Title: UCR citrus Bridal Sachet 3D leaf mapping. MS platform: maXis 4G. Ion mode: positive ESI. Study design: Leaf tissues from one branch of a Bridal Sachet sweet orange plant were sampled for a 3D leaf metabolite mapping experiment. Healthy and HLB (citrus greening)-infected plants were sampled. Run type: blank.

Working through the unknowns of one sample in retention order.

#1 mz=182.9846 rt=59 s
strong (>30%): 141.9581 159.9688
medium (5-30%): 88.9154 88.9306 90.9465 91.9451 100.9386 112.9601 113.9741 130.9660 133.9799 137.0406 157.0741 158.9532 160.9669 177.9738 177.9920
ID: Reads as inorganic or metal-containing ion. Estimated probability 0.80.

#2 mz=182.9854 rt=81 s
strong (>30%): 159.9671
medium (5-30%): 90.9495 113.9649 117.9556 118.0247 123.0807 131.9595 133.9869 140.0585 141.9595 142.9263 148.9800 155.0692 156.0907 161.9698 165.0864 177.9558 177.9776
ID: Reads as inorganic or metal-containing ion. A better scan would help confirm this. Estimated probability 0.78.

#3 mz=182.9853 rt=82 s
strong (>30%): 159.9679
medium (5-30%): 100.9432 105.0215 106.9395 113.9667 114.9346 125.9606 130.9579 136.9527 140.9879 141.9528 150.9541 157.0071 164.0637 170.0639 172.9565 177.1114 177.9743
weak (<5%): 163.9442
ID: Reads as inorganic or metal-containing ion. A better scan would help confirm this. Estimated probability 0.78.

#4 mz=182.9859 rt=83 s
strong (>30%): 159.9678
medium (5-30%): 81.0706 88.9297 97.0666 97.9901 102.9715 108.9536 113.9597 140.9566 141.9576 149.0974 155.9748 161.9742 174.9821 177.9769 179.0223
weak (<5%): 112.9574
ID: Reads as inorganic or metal-containing ion. A better scan would help confirm this. Estimated probability 0.78.

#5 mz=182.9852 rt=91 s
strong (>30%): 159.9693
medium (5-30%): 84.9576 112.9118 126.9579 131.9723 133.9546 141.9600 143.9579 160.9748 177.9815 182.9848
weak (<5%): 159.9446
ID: Reads as inorganic or metal-containing ion. Estimated probability 0.80.

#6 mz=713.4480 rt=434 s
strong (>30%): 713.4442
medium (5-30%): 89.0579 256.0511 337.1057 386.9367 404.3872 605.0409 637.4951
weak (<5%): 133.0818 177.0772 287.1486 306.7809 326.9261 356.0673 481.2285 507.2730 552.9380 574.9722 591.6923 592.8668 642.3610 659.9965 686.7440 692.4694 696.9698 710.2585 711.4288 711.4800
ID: Best ion formula, uncertain: C36H66NaO12+. This ion alone may not settle the call.

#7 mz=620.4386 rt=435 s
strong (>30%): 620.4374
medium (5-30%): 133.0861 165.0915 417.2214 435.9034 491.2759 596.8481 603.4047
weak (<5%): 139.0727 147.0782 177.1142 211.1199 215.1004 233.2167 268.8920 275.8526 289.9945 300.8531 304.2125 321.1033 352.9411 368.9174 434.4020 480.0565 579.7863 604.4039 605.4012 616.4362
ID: Best ion formula, uncertain: C32H62NO10+. A better scan would help confirm this.

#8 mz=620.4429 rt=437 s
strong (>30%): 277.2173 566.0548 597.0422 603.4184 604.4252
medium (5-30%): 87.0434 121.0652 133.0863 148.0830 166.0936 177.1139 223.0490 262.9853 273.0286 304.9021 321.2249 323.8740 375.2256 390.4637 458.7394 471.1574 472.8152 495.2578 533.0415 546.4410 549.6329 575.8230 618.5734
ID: Composition C32H62NO10+; not identified further. A better scan would help confirm this.

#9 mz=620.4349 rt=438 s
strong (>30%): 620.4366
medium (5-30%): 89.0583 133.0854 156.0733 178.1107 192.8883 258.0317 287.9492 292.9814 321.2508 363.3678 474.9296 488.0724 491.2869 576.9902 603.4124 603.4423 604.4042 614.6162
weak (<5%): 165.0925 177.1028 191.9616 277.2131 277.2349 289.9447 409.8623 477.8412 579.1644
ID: Composition C32H62NO10+; not identified further. A better scan would help confirm this.

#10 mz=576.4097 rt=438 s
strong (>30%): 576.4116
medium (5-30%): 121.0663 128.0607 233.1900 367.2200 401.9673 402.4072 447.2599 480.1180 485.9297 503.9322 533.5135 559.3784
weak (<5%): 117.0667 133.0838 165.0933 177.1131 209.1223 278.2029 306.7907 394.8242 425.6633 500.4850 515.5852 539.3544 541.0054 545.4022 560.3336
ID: Best ion formula, uncertain: C30H58NO9+. A better scan would help confirm this.

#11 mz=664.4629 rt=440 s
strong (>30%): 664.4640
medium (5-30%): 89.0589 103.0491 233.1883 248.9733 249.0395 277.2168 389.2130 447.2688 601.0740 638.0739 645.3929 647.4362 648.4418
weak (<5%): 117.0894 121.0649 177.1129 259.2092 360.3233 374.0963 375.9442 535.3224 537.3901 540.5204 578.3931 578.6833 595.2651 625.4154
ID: Composition C34H66NO11+; not identified further. A better scan would help confirm this.

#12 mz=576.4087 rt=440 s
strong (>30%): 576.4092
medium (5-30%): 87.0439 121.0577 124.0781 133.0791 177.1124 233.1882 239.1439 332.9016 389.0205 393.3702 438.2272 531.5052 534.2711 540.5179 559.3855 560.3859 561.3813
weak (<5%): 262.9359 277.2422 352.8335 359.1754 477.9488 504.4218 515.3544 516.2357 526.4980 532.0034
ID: Composition C30H58NO9+; not identified further. A better scan would help confirm this.

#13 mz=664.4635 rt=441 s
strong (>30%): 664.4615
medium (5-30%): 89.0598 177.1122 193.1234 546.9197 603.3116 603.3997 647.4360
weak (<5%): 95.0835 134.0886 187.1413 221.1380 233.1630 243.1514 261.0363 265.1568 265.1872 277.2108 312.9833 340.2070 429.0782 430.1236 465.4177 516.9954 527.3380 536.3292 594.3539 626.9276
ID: Best ion formula, uncertain: C34H66NO11+. A better scan would help confirm this. Estimated probability 0.71.
Peak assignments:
  89.0598 C4H9O2+
  193.1234 C12H17O2+
  221.1380 C10H21O5+
  261.0363 C13H9O6+
  265.1568 C19H21O+
  340.2070 C25H26N+
  527.3380 C25H51O11+
  647.4360 C34H63O11+
  664.4615 C34H66NO11+ precursor

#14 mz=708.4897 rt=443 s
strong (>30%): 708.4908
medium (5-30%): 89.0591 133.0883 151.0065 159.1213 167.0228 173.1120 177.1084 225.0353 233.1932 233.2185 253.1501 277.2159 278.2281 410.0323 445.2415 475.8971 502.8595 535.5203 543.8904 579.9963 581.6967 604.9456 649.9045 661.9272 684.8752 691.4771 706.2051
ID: Best ion formula, uncertain: C36H70NO12+. A better scan would help confirm this. Some main peaks are unassigned, so the spectrum may be mixed.

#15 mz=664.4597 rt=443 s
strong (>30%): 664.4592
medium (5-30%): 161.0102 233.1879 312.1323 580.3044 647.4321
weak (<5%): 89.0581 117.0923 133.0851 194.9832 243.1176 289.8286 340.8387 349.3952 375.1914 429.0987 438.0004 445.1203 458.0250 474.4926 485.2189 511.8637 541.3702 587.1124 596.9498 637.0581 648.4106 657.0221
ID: Best ion formula, uncertain: C34H66NO11+. A better scan would help confirm this.

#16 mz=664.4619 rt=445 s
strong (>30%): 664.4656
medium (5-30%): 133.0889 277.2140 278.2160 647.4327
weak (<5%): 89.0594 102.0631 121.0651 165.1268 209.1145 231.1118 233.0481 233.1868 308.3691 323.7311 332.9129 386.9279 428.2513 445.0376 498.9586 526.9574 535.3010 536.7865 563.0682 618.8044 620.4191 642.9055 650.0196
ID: Best ion formula, uncertain: C34H66NO11+.

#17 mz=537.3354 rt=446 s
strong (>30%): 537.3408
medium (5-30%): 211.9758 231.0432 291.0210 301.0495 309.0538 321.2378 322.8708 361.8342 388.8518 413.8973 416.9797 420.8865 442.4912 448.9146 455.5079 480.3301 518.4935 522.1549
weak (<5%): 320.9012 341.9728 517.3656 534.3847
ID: Composition C28H50NaO8+; not identified further. This ion alone may not settle the call.

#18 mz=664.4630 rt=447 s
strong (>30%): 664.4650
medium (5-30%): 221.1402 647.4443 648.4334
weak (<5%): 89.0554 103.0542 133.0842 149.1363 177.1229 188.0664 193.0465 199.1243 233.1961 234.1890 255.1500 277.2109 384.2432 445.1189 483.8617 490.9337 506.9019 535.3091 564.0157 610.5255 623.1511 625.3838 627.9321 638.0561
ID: Best ion formula, uncertain: C34H66NO11+. A better scan would help confirm this.

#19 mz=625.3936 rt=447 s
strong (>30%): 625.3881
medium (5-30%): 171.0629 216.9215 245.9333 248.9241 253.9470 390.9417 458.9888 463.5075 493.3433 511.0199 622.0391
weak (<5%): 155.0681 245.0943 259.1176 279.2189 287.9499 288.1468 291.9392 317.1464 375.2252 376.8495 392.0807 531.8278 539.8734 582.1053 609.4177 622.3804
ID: Best ion formula, uncertain: C32H58NaO10+. This ion alone may not settle the call.
